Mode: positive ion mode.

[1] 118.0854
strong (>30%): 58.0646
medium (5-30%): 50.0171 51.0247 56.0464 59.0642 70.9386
Ion formula C5H12NO2+; adduct and structure open. A better scan would help confirm this. Retention time: 0.1 min.
Peak formulas, by exact mass: 58.0646 C3H8N+ (C2H4O2 lost)

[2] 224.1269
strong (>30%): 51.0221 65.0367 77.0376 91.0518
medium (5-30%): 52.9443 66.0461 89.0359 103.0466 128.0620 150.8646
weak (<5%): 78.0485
Ion formula C12H18NO3+; adduct and structure open. A better scan would help confirm this. Retention time: 0.2 min.
Peak formulas, by exact mass: 51.0221 C4H3+; 77.0376 C6H5+

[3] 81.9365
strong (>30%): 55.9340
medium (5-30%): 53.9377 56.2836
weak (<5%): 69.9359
Likely inorganic or metal-containing ion. Retention time: 0.2 min.

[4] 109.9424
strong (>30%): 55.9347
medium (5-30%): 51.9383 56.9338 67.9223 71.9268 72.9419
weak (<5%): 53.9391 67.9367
Likely inorganic or metal-containing ion. Retention time: 0.3 min.

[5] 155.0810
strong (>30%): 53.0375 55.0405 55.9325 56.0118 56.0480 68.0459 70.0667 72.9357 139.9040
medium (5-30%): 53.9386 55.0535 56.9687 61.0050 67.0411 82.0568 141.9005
Tentative composition C7H11N2O2+. Much of the strong signal is not assigned to this ion. Retention time: 0.5 min.

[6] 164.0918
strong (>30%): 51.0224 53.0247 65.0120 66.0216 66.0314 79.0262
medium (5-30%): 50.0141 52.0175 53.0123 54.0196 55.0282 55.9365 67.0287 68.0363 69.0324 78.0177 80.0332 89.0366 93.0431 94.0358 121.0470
[M+H]+ of C7H9N5, probably 6-dimethylaminopurine, CN(C)c1ncnc2nc[nH]c12. Retention time: 0.5 min.
Possible structures for C7H9N5 [M+H]+ (probability): 81% 6-dimethylaminopurine, CN(C)c1ncnc2nc[nH]c12; 19% none of these
Peak formulas, by exact mass: 51.0224 C4H3+; 52.0175 C3H2N+; 53.0123 C2HN2+; 55.0282 C2H3N2+; 65.0120 C3HN2+ (C4H9N3 lost); 67.0287 C3H3N2+ (C4H7N3 lost); 93.0431 C5H5N2+ (C2H5N3 lost)

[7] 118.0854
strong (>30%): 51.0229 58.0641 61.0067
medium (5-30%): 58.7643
Ion formula C5H12NO2+; adduct and structure open. Retention time: 0.5 min.
Peak formulas, by exact mass: 51.0229 C4H3+ (CH9NO2 lost); 58.0641 C3H8N+ (C2H4O2 lost)

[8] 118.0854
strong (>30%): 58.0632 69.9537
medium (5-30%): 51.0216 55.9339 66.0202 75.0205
Ion formula C5H12NO2+; adduct and structure open. A better scan would help confirm this. Much of the strong signal is not assigned to this ion. Retention time: 0.6 min.

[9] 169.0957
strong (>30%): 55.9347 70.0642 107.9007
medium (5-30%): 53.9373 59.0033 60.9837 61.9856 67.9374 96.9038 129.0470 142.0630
Ion formula C8H13N2O2+; adduct and structure open. A better scan would help confirm this. Much of the strong signal is not assigned to this ion. Retention time: 0.6 min.

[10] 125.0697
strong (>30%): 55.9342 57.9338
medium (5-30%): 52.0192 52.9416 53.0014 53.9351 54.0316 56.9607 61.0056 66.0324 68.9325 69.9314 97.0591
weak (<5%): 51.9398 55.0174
Tentative composition C6H9N2O+. A better scan would help confirm this. Much of the strong signal is not assigned to this ion. Retention time: 0.7 min.

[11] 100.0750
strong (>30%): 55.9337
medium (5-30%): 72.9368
Tentative composition C5H10NO+. Much of the strong signal is not assigned to this ion. Retention time: 0.7 min.

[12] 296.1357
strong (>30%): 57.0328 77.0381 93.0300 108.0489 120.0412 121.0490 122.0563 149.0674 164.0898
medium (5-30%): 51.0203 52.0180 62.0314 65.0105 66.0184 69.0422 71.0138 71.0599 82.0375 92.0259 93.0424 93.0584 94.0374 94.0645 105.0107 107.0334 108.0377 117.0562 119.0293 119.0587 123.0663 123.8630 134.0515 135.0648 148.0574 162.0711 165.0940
[M+H]+ of C12H17N5O4; best candidate, uncertain: N6,N6-Dimethyladenosine, CN(C)c1ncnc2c1ncn2C1OC(CO)C(O)C1O. Retention time: 0.7 min.
Possible structures for C12H17N5O4 [M+H]+ (probability): 58% N6,N6-Dimethyladenosine, CN(C)c1ncnc2c1ncn2C1OC(CO)C(O)C1O; 10% CN(C)c1ncnc2ncn(C3OC(CO)C(O)C3O)c12; 4% 2-[6-(dimethylamino)purin-9-yl]oxane-3,4,5-triol, CN(C)c1ncnc2c1ncn2C1OCC(O)C(O)C1O; 28% none of these
Peak formulas, by exact mass: 52.0180 C3H2N+; 57.0328 C3H5O+; 71.0138 C3H3O2+; 71.0599 C3H7N2+; 77.0381 C6H5+; 94.0645 C6H8N+; 119.0587 C7H7N2+

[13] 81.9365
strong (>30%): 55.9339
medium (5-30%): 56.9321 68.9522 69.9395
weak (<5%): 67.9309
Likely inorganic or metal-containing ion. Retention time: 0.7 min.

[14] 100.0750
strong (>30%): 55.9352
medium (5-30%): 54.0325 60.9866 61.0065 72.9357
Tentative composition C5H10NO+. Much of the strong signal is not assigned to this ion. Retention time: 0.7 min.

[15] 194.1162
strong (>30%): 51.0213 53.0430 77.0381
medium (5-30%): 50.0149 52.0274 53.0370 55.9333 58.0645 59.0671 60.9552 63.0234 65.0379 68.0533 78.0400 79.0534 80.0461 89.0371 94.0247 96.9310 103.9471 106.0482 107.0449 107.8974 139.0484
Likely formula C11H15NO2 ([M+H]+, ion C11H16NO2+). Retention time: 0.8 min.
Peak formulas, by exact mass: 51.0213 C4H3+; 53.0370 C4H5+; 58.0645 C3H8N+; 63.0234 C5H3+; 65.0379 C5H5+; 77.0381 C6H5+; 79.0534 C6H7+; 89.0371 C7H5+

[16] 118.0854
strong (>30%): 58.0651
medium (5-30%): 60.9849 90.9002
Ion formula C5H12NO2+; adduct and structure open. Retention time: 0.8 min.
Peak formulas, by exact mass: 58.0651 C3H8N+ (C2H4O2 lost)

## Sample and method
Organism: Antarctic bacteria
MS platform: Agilent QTOF
Sample metadata: medium: CGA; treatment: lipopolysaccharide (LPS)
Data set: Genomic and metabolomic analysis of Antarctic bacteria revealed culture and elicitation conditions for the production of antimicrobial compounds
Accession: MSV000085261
